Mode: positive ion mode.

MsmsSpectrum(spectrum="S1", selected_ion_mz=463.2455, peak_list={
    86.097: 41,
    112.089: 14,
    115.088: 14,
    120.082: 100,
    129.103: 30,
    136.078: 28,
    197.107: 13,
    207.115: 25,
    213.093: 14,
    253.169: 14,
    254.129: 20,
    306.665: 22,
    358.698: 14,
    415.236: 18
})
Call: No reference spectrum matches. Formula: undetermined. Low-mass fragments fit 115.088 C5H11N2O+, 86.097 C5H12N+. Often a marker: 86.097 (leucine or isoleucine immonium); isomers are possible. It comes off at 3.5 min.

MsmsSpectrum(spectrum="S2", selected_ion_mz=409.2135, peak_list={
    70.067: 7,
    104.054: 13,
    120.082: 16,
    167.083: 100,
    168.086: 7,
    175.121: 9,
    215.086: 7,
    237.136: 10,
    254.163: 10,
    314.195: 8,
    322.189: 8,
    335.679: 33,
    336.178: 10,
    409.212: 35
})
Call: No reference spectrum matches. Formula: undetermined. Low-mass fragments fit 120.082 C8H10N+, 70.067 C4H8N+. Often a marker: 120.082 (phenylalanine immonium); isomers are possible. It comes off at 3.5 min.

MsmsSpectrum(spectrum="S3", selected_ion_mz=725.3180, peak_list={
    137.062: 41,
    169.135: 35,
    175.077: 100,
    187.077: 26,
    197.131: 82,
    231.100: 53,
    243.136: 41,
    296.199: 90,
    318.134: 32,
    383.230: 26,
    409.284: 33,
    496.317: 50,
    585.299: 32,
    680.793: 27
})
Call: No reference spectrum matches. Formula: undetermined. Low-mass fragments fit 169.135 C9H17N2O+. It comes off at 3.5 min.

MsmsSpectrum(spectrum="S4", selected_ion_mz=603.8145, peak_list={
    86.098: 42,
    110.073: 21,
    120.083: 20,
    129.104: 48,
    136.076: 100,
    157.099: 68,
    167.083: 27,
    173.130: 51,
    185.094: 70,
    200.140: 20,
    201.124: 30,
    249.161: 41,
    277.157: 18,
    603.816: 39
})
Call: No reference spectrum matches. Formula: undetermined. Low-mass fragments fit 129.104 C6H13N2O+. It comes off at 3.5 min.

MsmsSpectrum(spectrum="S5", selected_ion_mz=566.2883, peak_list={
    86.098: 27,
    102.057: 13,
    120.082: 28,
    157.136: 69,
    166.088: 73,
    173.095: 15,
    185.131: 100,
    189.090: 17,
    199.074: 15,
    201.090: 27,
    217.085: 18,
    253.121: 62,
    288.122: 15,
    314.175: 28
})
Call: Tentative composition C26H40N5O9+. Confidence 0.65. It comes off at 3.5 min.
Peak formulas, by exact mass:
- m/z 166.088 C9H12NO2+
- m/z 120.082 C8H10N+
- m/z 102.057 C4H8NO2+
- m/z 86.098 C5H12N+

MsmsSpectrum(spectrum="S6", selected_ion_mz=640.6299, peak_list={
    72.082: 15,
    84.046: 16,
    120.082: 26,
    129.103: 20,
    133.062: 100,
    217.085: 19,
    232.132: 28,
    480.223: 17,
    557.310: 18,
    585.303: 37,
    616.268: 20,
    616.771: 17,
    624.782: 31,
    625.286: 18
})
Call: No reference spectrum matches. Formula: undetermined. Low-mass fragments fit 120.082 C8H10N+, 84.046 C4H6NO+, 72.082 C4H10N+. Often a marker: 120.082 (phenylalanine immonium), 84.046 (glutamate or glutamine fragment); isomers are possible. It comes off at 3.5 min.

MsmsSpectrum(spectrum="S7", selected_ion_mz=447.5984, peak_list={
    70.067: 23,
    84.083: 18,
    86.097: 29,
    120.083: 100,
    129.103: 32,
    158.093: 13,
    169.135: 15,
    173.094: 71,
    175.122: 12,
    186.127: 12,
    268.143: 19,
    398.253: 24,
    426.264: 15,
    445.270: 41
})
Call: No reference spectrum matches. Formula: undetermined. Low-mass fragments fit 86.097 C5H12N+. Often a marker: 86.097 (leucine or isoleucine immonium); isomers are possible. It comes off at 3.5 min.

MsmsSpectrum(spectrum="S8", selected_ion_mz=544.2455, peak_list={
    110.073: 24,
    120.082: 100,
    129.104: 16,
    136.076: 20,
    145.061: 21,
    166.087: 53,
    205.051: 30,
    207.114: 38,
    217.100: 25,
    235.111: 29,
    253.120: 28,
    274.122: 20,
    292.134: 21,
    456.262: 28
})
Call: Tentative composition C26H34N5O8+. This spectrum alone may not be enough to confirm it. Confidence 0.59. It comes off at 3.5 min.
Peak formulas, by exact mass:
- m/z 456.262 C24H34N5O4+ loss of C2O4
- m/z 292.134 C19H18NO2+
- m/z 253.120 C12H17N2O4+
- m/z 235.111 C17H15O+
- m/z 217.100 C17H13+
- m/z 207.114 C11H15N2O2+
- m/z 166.087 C9H12NO2+
- m/z 145.061 C5H9N2O3+
- m/z 136.076 C8H10NO+
- m/z 129.104 C6H13N2O+
- m/z 120.082 C8H10N+

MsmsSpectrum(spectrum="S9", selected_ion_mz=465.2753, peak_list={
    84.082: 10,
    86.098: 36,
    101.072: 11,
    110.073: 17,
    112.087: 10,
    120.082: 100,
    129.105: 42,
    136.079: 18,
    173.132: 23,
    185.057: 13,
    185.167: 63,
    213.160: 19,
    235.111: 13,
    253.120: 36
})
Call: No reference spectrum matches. Formula: undetermined. Low-mass fragments fit 120.082 C8H10N+, 101.072 C4H9N2O+. Often a marker: 120.082 (phenylalanine immonium); isomers are possible. It comes off at 3.5 min.

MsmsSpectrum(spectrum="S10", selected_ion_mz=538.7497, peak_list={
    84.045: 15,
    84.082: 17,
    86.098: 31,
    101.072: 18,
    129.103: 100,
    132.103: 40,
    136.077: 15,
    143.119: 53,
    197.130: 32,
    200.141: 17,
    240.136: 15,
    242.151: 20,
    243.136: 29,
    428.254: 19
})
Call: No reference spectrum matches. Formula: undetermined. Low-mass fragments fit 132.103 C6H14NO2+, 101.072 C4H9N2O+, 86.098 C5H12N+, 84.082 C5H10N+, 84.045 C4H6NO+. Often a marker: 86.098 (leucine or isoleucine immonium), 84.082 (lysine or pipecolate immonium), 84.045 (glutamate or glutamine fragment); isomers are possible. It comes off at 3.6 min.

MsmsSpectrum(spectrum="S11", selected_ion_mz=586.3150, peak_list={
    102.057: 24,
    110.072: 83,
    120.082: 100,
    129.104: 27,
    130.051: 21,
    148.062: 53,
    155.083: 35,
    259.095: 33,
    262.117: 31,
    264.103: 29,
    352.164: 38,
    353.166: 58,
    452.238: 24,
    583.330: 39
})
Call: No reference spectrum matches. Formula: undetermined. Low-mass fragments fit 129.104 C6H13N2O+, 120.082 C8H10N+. Often a marker: 120.082 (phenylalanine immonium); isomers are possible. It comes off at 3.6 min.

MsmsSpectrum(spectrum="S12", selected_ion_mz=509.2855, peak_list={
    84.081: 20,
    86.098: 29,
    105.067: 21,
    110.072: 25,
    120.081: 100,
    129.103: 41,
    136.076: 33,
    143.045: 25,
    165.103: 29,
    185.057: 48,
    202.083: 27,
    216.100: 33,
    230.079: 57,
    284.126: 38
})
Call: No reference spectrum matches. Candidate ion formulas, none certain: C26H41N2O8+ (88% of fragment height). Low-mass fragments fit 84.081 C5H10N+. Often a marker: 84.081 (lysine or pipecolate immonium); isomers are possible. It comes off at 3.6 min.

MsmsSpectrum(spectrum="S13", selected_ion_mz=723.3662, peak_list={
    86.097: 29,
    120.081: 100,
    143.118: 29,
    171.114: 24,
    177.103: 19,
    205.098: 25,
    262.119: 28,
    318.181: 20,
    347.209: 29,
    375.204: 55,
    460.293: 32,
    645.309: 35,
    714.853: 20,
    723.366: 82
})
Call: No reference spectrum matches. Formula: undetermined. Low-mass fragments fit 120.081 C8H10N+, 86.097 C5H12N+. Often a marker: 120.081 (phenylalanine immonium), 86.097 (leucine or isoleucine immonium); isomers are possible. It comes off at 3.6 min.

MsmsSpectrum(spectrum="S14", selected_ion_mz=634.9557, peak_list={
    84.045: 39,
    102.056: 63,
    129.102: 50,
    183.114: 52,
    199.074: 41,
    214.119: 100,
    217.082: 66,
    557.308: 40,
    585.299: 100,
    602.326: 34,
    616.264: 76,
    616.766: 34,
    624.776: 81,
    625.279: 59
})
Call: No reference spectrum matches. Formula: undetermined. Low-mass fragments fit 102.056 C4H8NO2+, 84.045 C4H6NO+. Often a marker: 84.045 (glutamate or glutamine fragment); isomers are possible. It comes off at 3.6 min.

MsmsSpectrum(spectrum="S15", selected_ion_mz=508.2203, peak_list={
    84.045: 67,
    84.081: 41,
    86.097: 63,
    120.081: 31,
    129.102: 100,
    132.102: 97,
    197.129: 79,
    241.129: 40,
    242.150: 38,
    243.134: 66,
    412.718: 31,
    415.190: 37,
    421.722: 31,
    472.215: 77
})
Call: Tentative composition C24H31N5NaO6+. Another ion of the same compound would help confirm this. Confidence 0.74. It comes off at 3.6 min.
Peak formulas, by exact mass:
- m/z 415.190 C22H27N2O6+ loss of C2H4N3Na
- m/z 197.129 C10H17N2O2+
- m/z 132.102 C6H14NO2+
- m/z 129.102 C6H13N2O+
- m/z 120.081 C8H10N+
- m/z 86.097 C5H12N+
- m/z 84.081 C5H10N+
- m/z 84.045 C4H6NO+

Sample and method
Source given for the study: food metagenome
Instrument: maXis
Food category: food_source_plant
Material: Hummus
Method: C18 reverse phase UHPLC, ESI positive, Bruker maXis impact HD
Extract: ethanol-water (19:1)
Setting: solid material, frozen
Study: GFOP - Food - Beverage - Data set 1
Accession: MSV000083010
